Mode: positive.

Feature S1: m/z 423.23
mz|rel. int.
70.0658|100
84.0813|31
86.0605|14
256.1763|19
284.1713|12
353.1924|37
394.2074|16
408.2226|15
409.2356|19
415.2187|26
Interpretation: Fragments with one fitting formula: 86.0605 C4H8NO+, 84.0813 C5H10N+, 70.0658 C4H8N+. RT 8.6 min.

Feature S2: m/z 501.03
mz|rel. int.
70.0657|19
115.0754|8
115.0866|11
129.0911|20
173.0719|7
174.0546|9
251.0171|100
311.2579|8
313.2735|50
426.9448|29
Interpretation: The ion at 251.0171 would be the monomer if this is a proton-bound dimer. Fragments with one fitting formula: 129.0911 C7H13O2+, 115.0866 C5H11N2O+, 115.0754 C6H11O2+, 70.0657 C4H8N+. RT 11.0 min.

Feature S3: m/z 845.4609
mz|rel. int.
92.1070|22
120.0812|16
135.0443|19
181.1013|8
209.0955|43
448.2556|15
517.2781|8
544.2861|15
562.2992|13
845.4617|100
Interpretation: Fragments with one fitting formula: 120.0812 C8H10N+. RT 9.6 min.

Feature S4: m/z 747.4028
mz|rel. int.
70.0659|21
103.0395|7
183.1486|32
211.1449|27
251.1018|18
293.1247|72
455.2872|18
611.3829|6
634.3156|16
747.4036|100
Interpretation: Fragments with one fitting formula: 103.0395 C4H7O3+, 70.0659 C4H8N+. RT 8.9 min.

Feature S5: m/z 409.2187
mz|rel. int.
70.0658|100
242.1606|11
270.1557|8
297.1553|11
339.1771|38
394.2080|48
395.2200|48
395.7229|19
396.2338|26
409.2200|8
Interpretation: Fragments with one fitting formula: 70.0658 C4H8N+. RT 8.7 min.

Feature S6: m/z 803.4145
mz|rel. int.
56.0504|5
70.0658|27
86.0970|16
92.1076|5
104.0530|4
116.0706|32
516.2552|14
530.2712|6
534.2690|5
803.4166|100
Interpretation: Fragments with one fitting formula: 116.0706 C5H10NO2+, 86.0970 C5H12N+, 70.0658 C4H8N+. RT 8.4 min.

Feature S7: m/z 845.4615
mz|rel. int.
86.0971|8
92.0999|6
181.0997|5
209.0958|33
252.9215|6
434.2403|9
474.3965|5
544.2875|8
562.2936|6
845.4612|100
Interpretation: Fragments with one fitting formula: 86.0971 C5H12N+. RT 9.1 min.

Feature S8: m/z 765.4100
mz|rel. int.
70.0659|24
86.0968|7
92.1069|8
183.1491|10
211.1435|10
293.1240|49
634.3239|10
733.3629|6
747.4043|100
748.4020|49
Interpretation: Fragments with one fitting formula: 86.0968 C5H12N+. RT 8.8 min.

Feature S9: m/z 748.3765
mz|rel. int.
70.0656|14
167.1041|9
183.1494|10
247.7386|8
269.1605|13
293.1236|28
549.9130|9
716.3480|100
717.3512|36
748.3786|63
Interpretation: Fragments with one fitting formula: 70.0656 C4H8N+. RT 9.2 min.

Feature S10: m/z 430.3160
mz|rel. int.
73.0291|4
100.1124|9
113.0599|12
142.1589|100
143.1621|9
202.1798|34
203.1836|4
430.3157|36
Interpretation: Fragments with one fitting formula: 142.1589 C9H20N+, 113.0599 C6H9O2+, 100.1124 C6H14N+. RT 10.7 min.

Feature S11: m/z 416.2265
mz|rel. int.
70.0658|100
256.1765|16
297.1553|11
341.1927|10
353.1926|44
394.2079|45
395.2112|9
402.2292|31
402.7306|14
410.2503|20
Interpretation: Fragments with one fitting formula: 70.0658 C4H8N+. RT 8.7 min.

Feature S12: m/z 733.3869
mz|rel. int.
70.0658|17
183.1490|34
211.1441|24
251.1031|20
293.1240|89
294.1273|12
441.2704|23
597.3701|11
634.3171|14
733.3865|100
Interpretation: Fragments with one fitting formula: 70.0658 C4H8N+. RT 8.5 min.

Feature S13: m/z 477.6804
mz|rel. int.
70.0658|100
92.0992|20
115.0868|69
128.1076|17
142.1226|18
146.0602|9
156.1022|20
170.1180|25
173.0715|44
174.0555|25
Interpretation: Fragments with one fitting formula: 170.1180 C9H16NO2+, 156.1022 C8H14NO2+, 142.1226 C8H16NO+, 128.1076 C7H14NO+, 115.0868 C5H11N2O+, 70.0658 C4H8N+. RT 11.2 min.

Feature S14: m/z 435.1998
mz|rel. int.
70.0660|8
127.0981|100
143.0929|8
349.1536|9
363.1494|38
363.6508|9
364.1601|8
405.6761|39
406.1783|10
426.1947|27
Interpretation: Fragments with one fitting formula: 143.0929 C5H11N4O+, 127.0981 C5H11N4+. RT 8.9 min.

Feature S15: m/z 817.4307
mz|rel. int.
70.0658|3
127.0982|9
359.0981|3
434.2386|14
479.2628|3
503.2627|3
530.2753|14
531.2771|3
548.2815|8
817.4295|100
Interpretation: Fragments with one fitting formula: 127.0982 C5H11N4+, 70.0658 C4H8N+. RT 8.3 min.

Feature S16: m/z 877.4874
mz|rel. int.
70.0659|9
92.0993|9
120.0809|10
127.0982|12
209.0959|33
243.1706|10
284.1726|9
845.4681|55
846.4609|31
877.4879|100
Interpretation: Fragments with one fitting formula: 127.0982 C5H11N4+, 120.0809 C8H10N+. RT 8.8 min.

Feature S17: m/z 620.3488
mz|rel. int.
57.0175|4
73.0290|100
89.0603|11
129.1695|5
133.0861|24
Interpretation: Fragments with one fitting formula: 133.0861 C6H13O3+, 89.0603 C4H9O2+, 73.0290 C3H5O2+. RT 10.6 min.

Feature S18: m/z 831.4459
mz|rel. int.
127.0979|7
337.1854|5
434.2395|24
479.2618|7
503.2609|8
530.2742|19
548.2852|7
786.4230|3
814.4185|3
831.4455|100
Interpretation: Fragments with one fitting formula: 127.0979 C5H11N4+. RT 9.0 min.

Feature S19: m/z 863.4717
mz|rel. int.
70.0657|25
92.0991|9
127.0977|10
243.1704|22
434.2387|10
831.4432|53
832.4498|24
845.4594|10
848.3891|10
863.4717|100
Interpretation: Fragments with one fitting formula: 127.0977 C5H11N4+, 70.0657 C4H8N+. RT 8.5 min.

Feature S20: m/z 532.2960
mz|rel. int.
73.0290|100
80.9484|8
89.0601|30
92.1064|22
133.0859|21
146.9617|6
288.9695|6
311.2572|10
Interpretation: Fragments with one fitting formula: 133.0859 C6H13O3+, 89.0601 C4H9O2+, 73.0290 C3H5O2+. RT 10.4 min.

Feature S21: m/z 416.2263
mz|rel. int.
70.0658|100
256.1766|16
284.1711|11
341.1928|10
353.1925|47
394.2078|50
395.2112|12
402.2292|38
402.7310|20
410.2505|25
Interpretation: Fragments with one fitting formula: 70.0658 C4H8N+. RT 8.8 min.

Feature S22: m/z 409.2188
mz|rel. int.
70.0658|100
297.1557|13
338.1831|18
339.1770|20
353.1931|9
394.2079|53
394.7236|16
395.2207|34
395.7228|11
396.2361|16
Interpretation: Fragments with one fitting formula: 70.0658 C4H8N+. RT 8.9 min.

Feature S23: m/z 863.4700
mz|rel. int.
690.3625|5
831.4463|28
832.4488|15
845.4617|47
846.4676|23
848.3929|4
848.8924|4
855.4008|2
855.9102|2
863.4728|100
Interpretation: Unassigned. RT 8.9 min.

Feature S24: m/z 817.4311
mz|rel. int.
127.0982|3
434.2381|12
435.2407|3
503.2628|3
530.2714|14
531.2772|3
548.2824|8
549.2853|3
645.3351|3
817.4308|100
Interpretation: Fragments with one fitting formula: 127.0982 C5H11N4+. RT 8.7 min.

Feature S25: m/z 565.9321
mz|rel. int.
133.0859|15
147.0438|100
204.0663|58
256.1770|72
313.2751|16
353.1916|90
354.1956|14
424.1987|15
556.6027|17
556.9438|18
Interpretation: Fragments with one fitting formula: 133.0859 C6H13O3+. RT 8.6 min.

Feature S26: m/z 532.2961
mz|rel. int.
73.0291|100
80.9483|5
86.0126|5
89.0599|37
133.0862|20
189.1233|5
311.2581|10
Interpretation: Fragments with one fitting formula: 133.0862 C6H13O3+, 89.0599 C4H9O2+, 73.0291 C3H5O2+. RT 10.6 min.

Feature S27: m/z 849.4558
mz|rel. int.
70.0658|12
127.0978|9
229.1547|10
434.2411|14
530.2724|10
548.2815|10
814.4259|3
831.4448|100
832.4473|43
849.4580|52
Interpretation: Fragments with one fitting formula: 127.0978 C5H11N4+, 70.0658 C4H8N+. RT 9.0 min.

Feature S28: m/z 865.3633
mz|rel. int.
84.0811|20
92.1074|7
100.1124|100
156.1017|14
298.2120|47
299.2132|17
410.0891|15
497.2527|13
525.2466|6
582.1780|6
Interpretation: Fragments with one fitting formula: 100.1124 C6H14N+, 84.0811 C5H10N+. RT 11.6 min.

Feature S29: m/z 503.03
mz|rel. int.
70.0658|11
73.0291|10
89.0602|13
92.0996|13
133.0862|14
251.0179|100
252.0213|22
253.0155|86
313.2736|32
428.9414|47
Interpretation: Fragments with one fitting formula: 133.0862 C6H13O3+, 89.0602 C4H9O2+, 73.0291 C3H5O2+, 70.0658 C4H8N+. RT 11.0 min.

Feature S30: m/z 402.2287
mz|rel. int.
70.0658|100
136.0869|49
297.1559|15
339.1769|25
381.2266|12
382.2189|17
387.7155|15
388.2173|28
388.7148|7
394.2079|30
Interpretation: Fragments with one fitting formula: 136.0869 C7H10N3+, 70.0658 C4H8N+. RT 8.6 min.

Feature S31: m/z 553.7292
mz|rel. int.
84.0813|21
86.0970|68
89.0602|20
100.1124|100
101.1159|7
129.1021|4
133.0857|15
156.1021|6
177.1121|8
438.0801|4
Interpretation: Fragments with one fitting formula: 156.1021 C8H14NO2+, 100.1124 C6H14N+, 89.0602 C4H9O2+, 86.0970 C5H12N+, 84.0813 C5H10N+. RT 8.9 min.

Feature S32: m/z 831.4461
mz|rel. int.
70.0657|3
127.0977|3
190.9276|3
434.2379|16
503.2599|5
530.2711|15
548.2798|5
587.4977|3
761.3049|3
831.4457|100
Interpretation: Fragments with one fitting formula: 127.0977 C5H11N4+, 70.0657 C4H8N+. RT 9.2 min.

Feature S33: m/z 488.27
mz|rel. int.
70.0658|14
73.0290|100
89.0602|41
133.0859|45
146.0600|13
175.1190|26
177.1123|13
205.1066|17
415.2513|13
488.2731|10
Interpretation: Fragments with one fitting formula: 146.0600 C9H8NO+, 133.0859 C6H13O3+, 89.0602 C4H9O2+, 73.0290 C3H5O2+, 70.0658 C4H8N+. RT 9.1 min.

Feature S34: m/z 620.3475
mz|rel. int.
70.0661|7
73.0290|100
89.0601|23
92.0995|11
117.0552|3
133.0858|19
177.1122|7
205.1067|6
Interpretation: Fragments with one fitting formula: 89.0601 C4H9O2+, 73.0290 C3H5O2+. RT 9.3 min.

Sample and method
Source: Theonella swinhoei
Instrument: Q Exactive
Preparation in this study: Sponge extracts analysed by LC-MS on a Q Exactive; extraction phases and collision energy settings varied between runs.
Material: sponge tissue
Title: Theonella swinhoei (white chemotype)
